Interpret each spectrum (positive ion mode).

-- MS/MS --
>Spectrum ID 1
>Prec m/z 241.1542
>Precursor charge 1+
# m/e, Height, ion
58.0653, 12, C3H8N+
69.0699, 4, C5H9+
70.0651, 9, C4H8N+
81.0697, 5, C6H9+
84.0443, 7, C4H6NO+
84.0807, 11, C5H10N+
120.0806, 5, C8H10N+
130.0861, 4, C6H12NO2+
196.0965, 5, C10H14NO3+
241.1543, 100, C12H21N2O3+ (precursor)
Call: Tentative composition C12H21N2O3+. This scan alone may not settle the call. Estimated probability 0.83. Elutes at 0.6 min.

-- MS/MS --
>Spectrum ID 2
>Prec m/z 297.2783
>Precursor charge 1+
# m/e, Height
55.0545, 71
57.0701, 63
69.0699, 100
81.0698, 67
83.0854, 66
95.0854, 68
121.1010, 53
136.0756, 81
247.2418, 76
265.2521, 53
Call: Losses from the precursor: CH4O to 265.2521. Small ions: 95.0854 C7H11+, 83.0854 C6H11+, 81.0698 C6H9+, 69.0699 C5H9+, 57.0701 C4H9+, 55.0545 C4H7+. Elutes at 0.6 min.

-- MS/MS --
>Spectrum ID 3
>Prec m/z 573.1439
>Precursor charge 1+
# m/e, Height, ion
69.0334, 5, C4H5O+
70.0650, 4, C4H8N+
97.0283, 68, C5H5O2+
112.0503, 84, C4H6N3O+
136.0616, 100, C5H6N5+
226.0818, 3, 
244.0918, 6, 
348.0697, 18, 
444.0891, 5, C17H14N7O8+
462.1011, 9, 
Call: Tentatively Nc1ccn(C2OC(CO)C(O)C2OP(=O)(O)OCC2OC(n3cnc4c(N)ncnc43)C(O)C2O)c(=O)n1 or a related isomer (C19H25N8O11P, [M+H]+). Class: Pyrimidine nucleotides. Estimated probability 0.53. Elutes at 0.6 min.
Candidates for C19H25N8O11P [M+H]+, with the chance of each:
- Nc1ccn(C2OC(COP(=O)(O)OC3C(CO)OC(n4cnc5c(N)ncnc54)C3O)C(O)C2O)c(=O)n1: 30%
- Nc1ccn(C2OC(CO)C(O)C2OP(=O)(O)OCC2OC(n3cnc4c(N)ncnc43)C(O)C2O)c(=O)n1: 14%
- CpA, Nc1ccn(C2OC(CO)C(OP(=O)(O)OCC3OC(n4cnc5c(N)ncnc54)C(O)C3O)C2O)c(=O)n1: 12%
- Nc1ccn(C2OC(COP(=O)(O)OC3C(O)C(CO)OC3n3cnc4c(N)ncnc43)C(O)C2O)c(=O)n1: 7%
- not listed: 37%

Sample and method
MS platform: Q Exactive
Preparation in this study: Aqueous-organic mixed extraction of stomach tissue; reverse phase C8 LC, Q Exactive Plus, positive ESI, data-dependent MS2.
Run type: pooled QC
Method: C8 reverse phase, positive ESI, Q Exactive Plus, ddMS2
Project: Mice GIMap Stomach Positive
